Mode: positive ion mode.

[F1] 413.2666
71.0494 7 C4H7O+
81.0701 8 C6H9+
87.0437 6 C4H7O2+
93.0701 9 C7H9+
95.0487 5 C6H7O+
95.0855 11 C7H11+
99.0441 15 C5H7O2+
99.0799 5 C6H11O+
107.0855 8 C8H11+
109.1012 7 C8H13+
111.0806 7 C7H11O+
121.1014 7 C9H13+
123.0807 9 C8H11O+
125.0963 9 C8H13O+
127.1110 6 C8H15O+
133.1017 7 C10H13+
145.1002 5 C11H13+
147.1160 5 C11H15+
149.0965 6 C10H13O+
155.1057 6 C9H15O2+
209.1172 6 C12H17O3+
413.2651 100 C24H38NaO4+ precursor
-> Ion formula probably C24H38NaO4+. tR 227 s.

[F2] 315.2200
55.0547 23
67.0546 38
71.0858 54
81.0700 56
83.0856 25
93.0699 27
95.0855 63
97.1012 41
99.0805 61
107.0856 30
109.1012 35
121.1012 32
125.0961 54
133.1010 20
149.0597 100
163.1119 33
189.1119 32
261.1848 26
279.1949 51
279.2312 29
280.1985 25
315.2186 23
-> Low-mass fragments fit 125.0961 C8H13O+, 121.1012 C9H13+, 109.1012 C8H13+, 107.0856 C8H11+, 99.0805 C6H11O+, 97.1012 C7H13+, 95.0855 C7H11+, 93.0699 C7H9+, 83.0856 C6H11+, 81.0700 C6H9+, 71.0858 C5H11+, 67.0546 C5H7+, 55.0547 C4H7+. No formula scored well. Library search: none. tR 227 s.

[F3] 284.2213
71.0858 7 C5H11+
73.0287 26 C3H5O2+
81.0701 7 C6H9+
89.0598 71
93.0699 5 C7H9+
95.0856 8 C7H11+
99.0805 4 C6H11O+
107.0856 5 C8H11+
109.1012 6 C8H13+
113.0962 6 C7H13O+
114.1277 14 C7H16N+
133.0859 37
168.1383 9 C10H18NO+
169.1223 4 C10H17O2+
177.1124 6
186.1491 5 C10H20NO2+ (loss of C6H10O)
238.2166 14 C15H28NO+ (loss of CH2O2)
239.1489 30
256.2270 55 C15H30NO2+ (loss of CO)
257.2312 5
266.2112 28 C16H28NO2+ (loss of H2O)
284.2216 100 C16H30NO3+ precursor
-> Ion formula probably C16H30NO3+. tR 227 s.

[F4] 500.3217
95.0855 15 C7H11+
99.0442 15 C5H7O2+
107.0855 16 C8H11+
109.1013 15 C8H13+
111.0804 14 C7H11O+
123.0803 13 C8H11O+
125.0962 31 C8H13O+
133.1012 20 C10H13+
139.0754 15 C8H11O2+
145.1013 14 C11H13+
149.0963 28 C10H13O+
151.1118 34 C10H15O+
153.0910 28 C9H13O2+
165.0913 24 C10H13O2+
167.1068 58 C10H15O2+
177.0911 15 C11H13O2+
183.1017 65 C10H15O3+
195.1016 100 C11H15O3+
213.1118 19 C11H17O4+
259.1698 17 C17H23O2+
277.1794 49 C17H25O3+
295.1898 67 C17H27O4+
-> Likely formula C26H42O8 ([M+NH4]+, ion C26H46NO8+). A better scan would help confirm this. tR 228 s.

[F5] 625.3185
55.0547 6 C4H7+
67.0546 4 C5H7+
69.0338 3
81.0701 3
83.0857 7 C6H11+
93.0701 2
97.1012 26 C7H13+
107.0855 8 C8H11+
125.0961 39 C8H13O+
135.0802 4 C9H11O+
153.0909 4 C9H13O2+
171.1015 5 C9H15O3+
189.1122 18 C9H17O4+
193.0847 2
211.0942 81 C9H16NaO4+
212.0973 3
227.1279 39 C12H19O4+
249.1102 3
415.2333 2
437.2146 58 C21H34NaO8+
438.2184 6
625.3196 100 C30H50NaO12+ precursor
-> Ion formula probably C30H50NaO12+. tR 229 s.

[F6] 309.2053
67.0546 13 C5H7+
71.0858 15 C5H11+
81.0700 22 C6H9+
85.0648 14 C5H9O+
93.0700 19 C7H9+
95.0494 15 C6H7O+
95.0855 27 C7H11+
97.0650 13 C6H9O+
99.0442 13 C5H7O2+
99.0805 13 C6H11O+
107.0857 19 C8H11+
109.1013 13 C8H13+
119.0857 12 C9H11+
121.1015 13 C9H13+
123.0805 14 C8H11O+
137.0959 11 C9H13O+
151.1121 14 C10H15O+
193.1223 30 C12H17O2+
263.2001 12 C17H27O2+ (loss of CH2O2)
273.1833 11
291.1950 100 C18H27O3+ (loss of H2O)
309.2045 49 C18H29O4+ precursor
-> Tentatively the lipid FA 18:4;O2 (C18H28O4, [M+H]+). tR 229 s.

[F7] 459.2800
59.0496 3
69.0339 6 C4H5O+
71.0494 3
73.0288 6 C3H5O2+
81.0701 3
83.0494 4
87.0442 4
89.0598 53 C4H9O2+ (*CCOCCO)
93.0700 3
95.0858 3
97.0649 3
99.0441 4 C5H7O2+
107.0856 8 C8H11+
119.0856 100 C9H11+
125.0597 3
125.0960 3
129.0547 3
133.0860 26 C6H13O3+ (*CCOCCOCCO)
135.0805 23 C9H11O+
177.1123 6 C8H17O4+ (*CCOCCOCCOCCO)
415.2110 3
447.3471 3
-> [M+H]+ of C20H42O11, probably decaethylene glycol, OCCOCCOCCOCCOCCOCCOCCOCCOCCOCCO. A better scan would help confirm this. tR 230 s.
Ranked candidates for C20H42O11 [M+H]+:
decaethylene glycol, OCCOCCOCCOCCOCCOCCOCCOCCOCCOCCO: 0.72
not listed: 0.28

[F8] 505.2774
59.0496 28 C3H7O+
71.0494 23 C4H7O+
73.0287 76 C3H5O2+
81.0700 40 C6H9+
83.0494 28 C5H7O+
89.0598 97 C4H9O2+
93.0702 41 C7H9+
95.0857 49 C7H11+
99.0441 35 C5H7O2+
107.0856 37 C8H11+
109.0648 24 C7H9O+
109.1012 29 C8H13+
111.0805 25 C7H11O+
121.1012 31 C9H13+
123.0804 25 C8H11O+
125.0961 40 C8H13O+
133.0863 54 C6H13O3+
135.0803 23 C9H11O+
137.0962 25 C9H13O+
149.0963 26 C10H13O+
317.1725 100 C17H26NaO4+
505.2765 87 C26H42NaO8+ precursor
-> Likely formula C26H42O8 ([M+Na]+, ion C26H42NaO8+). tR 230 s.

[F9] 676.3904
59.0496 41 C3H7O+
67.0545 15 C5H7+
71.0494 21 C4H7O+
81.0701 22 C6H9+
83.0856 15 C6H11+
93.0700 18 C7H9+
95.0856 27 C7H11+
97.1012 28 C7H13+
99.0441 16 C5H7O2+
107.0857 30 C8H11+
109.0648 14 C7H9O+
109.1012 15 C8H13+
121.1010 18 C9H13+
125.0961 60 C8H13O+
133.1011 15 C10H13+
153.0910 14 C9H13O2+
163.1122 25 C11H15O+
189.1124 32 C9H17O4+
227.1276 100 C12H19O4+
245.1374 25 C12H21O5+
415.2318 18 C21H35O8+
471.2619 25
-> Ion formula probably C33H58NO13+. tR 230 s.

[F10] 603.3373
55.0547 16 C4H7+
59.0495 21 C3H7O+
67.0545 16 C5H7+
81.0699 17 C6H9+
83.0493 14 C5H7O+
83.0856 21 C6H11+
93.0700 14 C7H9+
95.0855 16 C7H11+
97.1012 53 C7H13+
99.0440 16 C5H7O2+
107.0857 23 C8H11+
121.1011 13 C9H13+
123.0804 15 C8H11O+
125.0961 80 C8H13O+
143.1059 14 C8H15O2+
153.0911 29 C9H13O2+
165.0911 14 C10H13O2+
189.1123 59 C9H17O4+
227.1278 100 C12H19O4+
245.1377 16 C12H21O5+
397.2222 38 C21H33O7+
415.2327 47 C21H35O8+
-> Ion formula probably C30H51O12+. tR 231 s.

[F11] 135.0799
62.0242 1
71.0294 22
72.0282 1
73.0286 5
73.0650 1
79.0544 8 C6H7+ (loss of C3H4O)
80.0347 5
83.0378 4
91.0543 12 C7H7+ (loss of C2H4O)
93.0699 4
105.0700 10 C8H9+ (loss of CH2O)
107.0493 3
107.0855 100 C8H11+ (loss of CO)
108.0887 5
109.0648 8 C7H9O+ (loss of C2H2)
116.0706 1
119.0604 2
135.0806 13 C9H11O+ precursor
-> Likely formula C9H10O ([M+H]+, ion C9H11O+). Likely class: Benzene and substituted derivatives. tR 232 s.
Ranked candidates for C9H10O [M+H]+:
3,4-Dimethylbenzaldehyde, Cc1ccc(C=O)cc1C: 0.15
2,4-Dimethylbenzaldehyde, Cc1ccc(C=O)c(C)c1: 0.07
3,5-Dimethylbenzaldehyde, Cc1cc(C)cc(C=O)c1: 0.04
not listed: 0.74

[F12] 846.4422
67.0548 1
69.0341 4 C4H5O+
81.0705 2
83.0496 3
91.0548 2
93.0703 3
95.0495 4
97.0648 1
99.0442 2
105.0702 1
107.0857 8 C8H11+
109.0651 2
111.0444 2
111.0808 1
119.0855 100 C9H11+
120.0894 4
125.0963 2
129.0551 2
133.0651 2
135.0804 31 C9H11O+
281.1396 7 C15H21O5+
415.2117 18 C24H31O6+
-> Ion formula probably C48H64NO12+. Another ion of the same compound would help confirm this. tR 232 s.

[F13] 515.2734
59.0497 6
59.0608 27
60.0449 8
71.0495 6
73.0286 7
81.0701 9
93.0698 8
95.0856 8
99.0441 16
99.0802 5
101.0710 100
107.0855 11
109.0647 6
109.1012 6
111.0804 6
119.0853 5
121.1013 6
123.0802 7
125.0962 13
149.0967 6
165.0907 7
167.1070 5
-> Low-mass fragments fit 167.1070 C10H15O2+, 149.0967 C10H13O+, 125.0962 C8H13O+, 121.1013 C9H13+, 119.0853 C9H11+, 111.0804 C7H11O+, 109.1012 C8H13+, 109.0647 C7H9O+, 107.0855 C8H11+, 101.0710 C4H9N2O+, 99.0441 C5H7O2+, 95.0856 C7H11+, 93.0698 C7H9+, 81.0701 C6H9+, 73.0286 C3H5O2+, 71.0495 C4H7O+, 60.0449 C2H6NO+, 59.0608 C2H7N2+, 59.0497 C3H7O+. Ranked ion formulas (unconfirmed): C28H39N2O7+ (score 0.09, explains 100%). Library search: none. tR 233 s.

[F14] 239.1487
59.0496 4
73.0286 16 C3H5O2+
81.0700 3
87.0441 4
89.0597 100 C4H9O2+
90.0631 2
95.0855 3
105.0335 8 C7H5O+
107.0702 2
109.0653 3
123.0804 3
133.0859 39 C6H13O3+
135.0804 5 C9H11O+
136.0839 8
151.0968 4
163.0754 7
177.1144 3
181.0860 6
182.0892 14
183.0913 4
195.1229 11 C8H19O5+ (loss of C2H4O)
239.1510 7 C10H23O6+ precursor
-> [M+H]+ of C10H22O6; probably pentaethylene glycol, OCCOCCOCCOCCOCCO or a near isomer. Likely class: Organooxygen compounds. tR 233 s.
Ranked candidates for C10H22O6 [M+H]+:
pentaethylene glycol, OCCOCCOCCOCCOCCO: 0.42
not listed: 0.58

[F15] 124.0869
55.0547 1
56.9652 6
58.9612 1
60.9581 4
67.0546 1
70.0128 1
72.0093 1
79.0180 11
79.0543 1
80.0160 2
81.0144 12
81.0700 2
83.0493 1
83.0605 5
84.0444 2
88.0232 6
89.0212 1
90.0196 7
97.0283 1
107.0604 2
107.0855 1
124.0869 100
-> Composition C6H10N3+; not identified further. tR 235 s.

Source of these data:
Source given for the study: environmental samples
Mass spectrometer: Q Exactive
Preparation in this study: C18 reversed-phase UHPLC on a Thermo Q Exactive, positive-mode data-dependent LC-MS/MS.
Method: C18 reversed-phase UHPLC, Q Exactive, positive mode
Project: EMP 500 Metabolomics
Accession: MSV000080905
